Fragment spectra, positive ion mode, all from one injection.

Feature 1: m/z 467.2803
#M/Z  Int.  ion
69.032  0.12
73.063  0.04
89.059  0.06
91.055  0.07  C7H7+
95.082  0.08
101.041  0.07
108.045  0.06
127.078  0.05
129.072  0.04
133.101  1.00  C10H13+
141.027  0.03
143.086  0.07  C11H11+
145.100  0.05  C11H13+
147.079  0.63  C10H11O+
147.116  0.13  C11H15+
149.094  0.05  C10H13O+
196.122  0.09
295.167  0.05  C20H23O2+
309.174  0.05
358.818  0.04
385.271  0.04  C25H37O3+
413.803  0.12
Interpretation: Tentative composition C29H39O5+. (p = 0.89). tR 17.1 min.
Candidates for C29H40O6 [M+H-H2O]+, with the chance of each: CCCc1ccc(C2OC(C(O)CO)C3OC(c4ccc(CCC)cc4)OC(CCC)C3O2)cc1: 0.30 | not listed: 0.70

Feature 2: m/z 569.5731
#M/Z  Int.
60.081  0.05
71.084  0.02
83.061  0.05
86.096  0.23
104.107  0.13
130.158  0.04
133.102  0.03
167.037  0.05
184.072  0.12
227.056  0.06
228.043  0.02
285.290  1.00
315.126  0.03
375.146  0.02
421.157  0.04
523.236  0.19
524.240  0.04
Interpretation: The ion at 285.290 would be the monomer if this is a proton-bound dimer. tR 17.2 min.

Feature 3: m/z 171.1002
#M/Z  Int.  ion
55.017  0.12  C3H3O+
55.051  0.07
57.033  0.37  C3H5O+
57.070  1.00  C4H9+
61.028  0.47  C2H5O2+
69.071  0.36
71.049  0.22  C4H7O+
79.054  0.21  C6H7+
81.032  0.24  C5H5O+
81.069  0.47  C6H9+
83.048  0.35  C5H7O+
83.084  0.49  C6H11+
83.102  0.06
85.027  0.12
85.066  0.40  C5H9O+
93.068  0.11
99.081  0.26  C6H11O+
111.081  0.10  C7H11O+
117.070  0.09  C9H9+
123.078  0.16
153.090  0.13  C9H13O2+
171.099  0.18  C9H15O3+ precursor
Interpretation: Tentative composition C9H15O3+. This ion alone may not settle the call. (p = 0.74). tR 17.1 min.

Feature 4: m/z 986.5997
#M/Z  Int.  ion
85.028  0.02
111.079  0.03
127.076  0.03
133.102  1.00  C10H13+
141.091  0.03
144.075  0.02
147.079  0.03
149.097  0.19  C10H13O+
153.090  0.05  C9H13O2+
169.085  0.03
171.103  0.17
187.100  0.02
189.113  0.38  C9H17O4+
319.191  0.02
337.202  0.21  C19H29O5+
351.183  0.04
361.268  0.04
467.279  0.03
485.290  0.57
486.289  0.06  C21H44NO11+
Interpretation: [2M+NH4]+ of C29H40O6, probably CCCc1ccc(C2OC(C(O)CO)C3OC(c4ccc(CCC)cc4)OC(CCC)C3O2)cc1. Likely class: Benzene and substituted derivatives. This ion alone may not settle the call. (p = 0.75). tR 17.1 min.

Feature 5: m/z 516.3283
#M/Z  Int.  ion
57.070  0.15  C4H9+
85.067  0.05
86.096  0.17
89.060  0.11
104.107  0.35
111.078  0.08
115.072  0.07
125.095  0.08  C8H13O+
127.076  0.07  C7H11O2+
133.101  1.00  C10H13+
137.101  0.10
144.022  0.06
146.981  0.06
146.995  0.05
149.097  0.17  C10H13O+
153.090  0.09  C9H13O2+
171.102  0.27  C9H15O3+
181.023  0.05
189.110  0.15
232.085  0.05
236.126  0.05
457.231  0.78
Interpretation: Tentative composition C30H46NO6+. A better scan would help confirm this. (p = 0.68). tR 17.1 min.

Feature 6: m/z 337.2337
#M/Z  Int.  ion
57.069  0.15  C4H9+
67.055  0.15  C5H7+
69.034  0.17  C4H5O+
69.072  0.17
81.069  0.39  C6H9+
83.048  0.23  C5H7O+
83.086  0.20  C6H11+
85.028  0.31  C4H5O2+
85.065  0.37  C5H9O+
97.064  0.14  C6H9O+
101.022  0.14
103.039  0.22  C4H7O3+
107.085  0.33  C8H11+
109.063  0.14  C5H10NaO+
111.080  0.18  C7H11O+
133.101  0.22  C10H13+
135.081  0.18  C9H11O+
141.089  0.14  C6H14NaO2+
149.096  1.00  C10H13O+
153.090  0.18  C9H13O2+
171.101  0.41  C9H15O3+
337.237  0.67  C18H34NaO4+ precursor
Interpretation: Tentative composition C18H34NaO4+. A better scan would help confirm this. (p = 0.64). tR 17.2 min.

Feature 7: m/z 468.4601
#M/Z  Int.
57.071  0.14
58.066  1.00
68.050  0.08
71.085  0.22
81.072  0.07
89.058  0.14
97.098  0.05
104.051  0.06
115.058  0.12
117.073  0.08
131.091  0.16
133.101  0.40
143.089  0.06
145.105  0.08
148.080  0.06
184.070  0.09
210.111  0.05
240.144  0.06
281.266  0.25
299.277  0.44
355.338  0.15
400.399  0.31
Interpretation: Not annotated. tR 17.2 min.

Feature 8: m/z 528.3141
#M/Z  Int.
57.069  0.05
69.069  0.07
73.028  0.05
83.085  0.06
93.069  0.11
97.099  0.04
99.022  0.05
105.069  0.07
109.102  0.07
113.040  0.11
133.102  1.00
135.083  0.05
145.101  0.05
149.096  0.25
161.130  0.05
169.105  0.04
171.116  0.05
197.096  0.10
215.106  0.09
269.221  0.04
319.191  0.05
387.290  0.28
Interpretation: Candidate ion formulas, none certain: C31H46NO4S+, score 0.32. tR 17.2 min.

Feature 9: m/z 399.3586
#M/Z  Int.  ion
78.987  0.03
85.101  0.02
211.191  0.03
241.074  0.03
279.214  0.03
280.938  0.02
296.295  1.00  C19H38NO+
297.301  0.02
356.019  0.02
383.826  0.03
Interpretation: C23H47N2O3+; most likely C23H46N2O3 as [M+H]+. No structure assigned. Likely class: Carboxylic acids and derivatives. (p = 0.84). tR 17.2 min.
Candidates for C23H46N2O3 [M+H]+, with the chance of each: pendecamaine, CCCCCCCCCCCCCCCC(=O)NCCC[N+](C)(C)CC(=O)[O-]: 0.46 | not listed: 0.54

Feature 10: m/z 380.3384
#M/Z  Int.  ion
89.059  0.98
95.082  0.03
99.116  0.04
104.994  0.03
107.071  0.09  C4H11O3+
133.085  0.50
151.094  0.07
177.113  0.11
177.163  0.08  C13H21+
195.124  1.00
250.093  0.05
284.895  0.05
380.340  0.02  C20H46NO5+ precursor
Interpretation: The ion is C20H46NO5+. (p = 0.99). tR 17.2 min.

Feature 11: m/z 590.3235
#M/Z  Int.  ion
69.069  0.03
86.095  0.12  C5H12N+
89.049  0.02
104.107  1.00  C5H14NO+
109.100  0.02
133.083  0.08
146.978  0.03
163.112  0.03
177.111  0.06
177.160  0.03
199.114  0.03
246.933  0.02
337.272  0.03
375.148  0.02
416.238  0.03
421.176  0.02
424.107  0.04
509.896  0.05
531.249  0.81  C27H41NaO7P+
532.250  0.09
558.465  0.02
590.319  0.14  C30H50NNaO7P+ precursor
Interpretation: A weak lead: LPC 22:6, C30H50NO7P, [M+Na]+. (p = 0.57). tR 17.2 min.

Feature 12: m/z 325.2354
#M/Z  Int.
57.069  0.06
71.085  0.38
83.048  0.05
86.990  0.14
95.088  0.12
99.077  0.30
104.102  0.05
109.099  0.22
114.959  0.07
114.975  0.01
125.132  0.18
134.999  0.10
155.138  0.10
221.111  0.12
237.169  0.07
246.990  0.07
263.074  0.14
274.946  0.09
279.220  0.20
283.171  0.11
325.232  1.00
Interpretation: No annotation. tR 17.2 min.

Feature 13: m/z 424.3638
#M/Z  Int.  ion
71.084  0.08  C5H11+
81.069  0.06  C6H9+
85.099  0.03
87.040  0.02
89.060  1.00
113.037  0.06
133.086  0.59
143.031  0.03
144.090  0.04
149.024  0.03
151.094  0.09
177.112  0.16
195.122  0.08  C8H19O5+
227.242  0.06
239.149  0.79  C10H23O6+
265.175  0.07
281.077  0.04
346.970  0.06
378.297  0.03
393.012  0.03
393.175  0.03
415.308  0.06
Interpretation: [M+NH4]+ of C22H46O6; probably Laureth-5, CCCCCCCCCCCCOCCOCCOCCOCCOCCO or a near isomer. (p = 0.75). tR 17.2 min.
Candidates for C22H46O6 [M+NH4]+, with the chance of each: Laureth-5, CCCCCCCCCCCCOCCOCCOCCOCCOCCO: 0.47 | CCCCCCCCCCC(C)OCCOCCOCCOCCOCCO: 0.17 | CCCCCCCCCC(CC)OCCOCCOCCOCCOCCO: 0.09 | CCCCCCCC(CCCC)OCCOCCOCCOCCOCCO: 0.04 | not listed: 0.23

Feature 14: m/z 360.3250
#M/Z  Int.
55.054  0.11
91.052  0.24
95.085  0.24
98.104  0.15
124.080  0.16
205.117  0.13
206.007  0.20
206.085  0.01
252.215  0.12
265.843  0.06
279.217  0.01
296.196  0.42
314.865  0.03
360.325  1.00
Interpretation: The ion is C22H43NNaO+. This ion alone may not settle the call. tR 17.3 min.

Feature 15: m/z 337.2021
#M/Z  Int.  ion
55.054  0.11  C4H7+
57.034  0.22  C3H5O+
57.071  0.11  C4H9+
69.070  0.16  C5H9+
71.048  0.15  C4H7O+
79.054  0.19  C6H7+
83.087  0.16
85.028  0.12  C4H5O2+
95.085  0.15  C7H11+
97.065  0.14  C6H9O+
97.103  0.16
103.042  0.51
103.076  0.17  C5H11O2+
107.085  0.14  C8H11+
111.043  0.18  C6H7O2+
111.081  0.40  C7H11O+
123.079  0.15  C8H11O+
128.107  0.10
133.101  0.54  C10H13+
149.097  1.00  C10H13O+
153.088  0.15
171.103  0.42
Interpretation: C19H29O5+; most likely C19H28O5 as [M+H]+. No structure assigned. (p = 0.87). tR 17.1 min.

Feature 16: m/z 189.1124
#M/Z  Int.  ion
55.052  0.21
57.034  0.41  C3H5O+
57.070  1.00  C4H9+
61.025  0.20
69.035  0.59
73.025  0.24
81.068  0.34  C6H9+
83.055  0.13
83.084  0.17
85.027  0.32  C4H5O2+
85.063  0.28
93.030  0.07
93.070  0.25  C7H9+
97.065  0.07  C6H9O+
111.041  0.14
127.075  0.48  C7H11O2+
133.106  0.11
153.089  0.09  C9H13O2+
160.090  0.08
171.067  0.19
171.099  0.09
189.113  0.05  C9H17O4+ precursor
Interpretation: The ion is C9H17O4+. A better scan would help confirm this. (p = 0.93). tR 17.1 min.

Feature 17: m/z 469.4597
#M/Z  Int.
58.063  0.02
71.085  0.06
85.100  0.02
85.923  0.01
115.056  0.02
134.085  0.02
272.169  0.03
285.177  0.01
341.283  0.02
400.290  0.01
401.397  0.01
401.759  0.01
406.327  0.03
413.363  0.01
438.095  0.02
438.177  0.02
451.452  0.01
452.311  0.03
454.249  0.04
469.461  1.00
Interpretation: Losses from the precursor: C5H8 to 401.397. tR 17.2 min.

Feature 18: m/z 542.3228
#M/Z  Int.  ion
57.071  0.08  C4H9+
71.085  0.19  C5H11+
86.097  0.28  C5H12N+
89.061  0.33
104.107  0.08  C5H14NO+
105.105  0.11
133.086  0.24
146.982  1.00  C2H5NaO4P+
169.107  0.06
177.116  0.18
184.073  0.08
199.207  0.10
201.166  0.08
221.025  0.06
327.200  0.07
337.273  0.32
359.160  0.06
359.258  0.10  C23H35O3+
429.247  0.06
475.034  0.07
483.249  0.87  C23H41NaO7P+
542.325  0.46  C26H50NNaO7P+ precursor
Interpretation: C26H50NNaO7P+; most likely C26H50NO7P as [M+Na]+. No structure assigned. A better scan would help confirm this. (p = 0.79). tR 17.1 min.

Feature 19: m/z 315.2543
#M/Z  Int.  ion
55.053  0.08  C4H7+
57.071  0.69  C4H9+
69.067  0.06
71.084  0.41  C5H11+
81.070  0.13  C6H9+
85.066  0.18
90.056  0.34
93.069  0.06  C7H9+
97.064  0.09  C6H9O+
97.099  0.27
107.081  0.13
111.113  0.07
116.966  0.17
119.083  0.09
121.101  0.51  C9H13+
139.111  0.67  C9H15O+
141.022  0.12
149.098  0.06
157.122  0.11  C9H17O2+
185.119  1.00
215.078  0.07
269.137  0.08
Interpretation: C18H35O4+; most likely C18H34O4 as [M+H]+. No structure assigned. (p = 0.90). tR 17.1 min.
Candidates for C18H34O4 [M+H]+, with the chance of each: Dibutyl sebacate, CCCCOC(=O)CCCCCCCCC(=O)OCCCC: 0.36 | 10-octoxy-10-oxodecanoic acid, CCCCCCCCOC(=O)CCCCCCCCC(=O)O: 0.05 | not listed: 0.59

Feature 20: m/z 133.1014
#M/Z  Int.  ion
51.021  0.05
55.003  0.06
56.941  0.05
57.018  0.04
68.982  0.90
79.053  0.04
89.040  0.02
91.054  1.00  C7H7+
100.931  0.03
101.007  0.10
103.053  0.05  C8H7+
104.063  0.19
105.070  0.28  C8H9+
115.053  0.03
131.088  0.02
133.101  0.11  C10H13+ precursor
Interpretation: Tentative composition C10H13+. (p = 0.90). tR 17.1 min.
Candidates for C10H14O [M+H-H2O]+, with the chance of each: (4-propylphenyl)methanol, CCCc1ccc(CO)cc1: 0.19 | not listed: 0.81

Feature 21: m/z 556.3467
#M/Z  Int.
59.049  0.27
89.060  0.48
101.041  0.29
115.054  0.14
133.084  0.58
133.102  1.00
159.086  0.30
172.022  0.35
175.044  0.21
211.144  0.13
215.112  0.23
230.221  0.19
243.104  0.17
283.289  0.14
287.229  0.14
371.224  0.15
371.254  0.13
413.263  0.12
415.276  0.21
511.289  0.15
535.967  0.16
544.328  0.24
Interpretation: Losses from the precursor: C2H7N to 511.289. tR 17.2 min.

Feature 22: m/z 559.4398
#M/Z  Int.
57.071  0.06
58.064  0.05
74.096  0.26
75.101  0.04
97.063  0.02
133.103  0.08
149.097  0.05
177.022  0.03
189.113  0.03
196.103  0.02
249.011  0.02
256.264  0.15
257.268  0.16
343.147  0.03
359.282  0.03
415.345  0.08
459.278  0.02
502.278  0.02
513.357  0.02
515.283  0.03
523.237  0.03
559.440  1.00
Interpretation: Unknown. tR 17.1 min.

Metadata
MS platform: 6545 Q-TOF LC/MS
Study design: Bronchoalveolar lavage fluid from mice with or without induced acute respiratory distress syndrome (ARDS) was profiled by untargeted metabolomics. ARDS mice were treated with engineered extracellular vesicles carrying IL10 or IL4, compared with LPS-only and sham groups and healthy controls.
Run type: pooled QC
Project: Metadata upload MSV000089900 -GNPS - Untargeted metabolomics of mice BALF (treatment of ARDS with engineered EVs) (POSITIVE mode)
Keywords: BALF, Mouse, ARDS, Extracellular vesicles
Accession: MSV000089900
